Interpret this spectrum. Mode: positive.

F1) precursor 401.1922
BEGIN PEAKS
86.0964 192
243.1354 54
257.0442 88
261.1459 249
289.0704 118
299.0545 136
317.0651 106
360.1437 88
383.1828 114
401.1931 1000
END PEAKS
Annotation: Precursor loses H2O to 383.1828. Small ions: 86.0964 C5H12N+. Retention time: 258 s.

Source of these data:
Sample origin: Alternaria
Mass spectrometer: Q Exactive
Sample metadata: material: fungal culture extract; time: 3 weeks; extract: ethyl acetate; method: C18 reverse phase, positive ESI, Q Exactive
Dataset: Chemical and Genetic Fungal Diversity
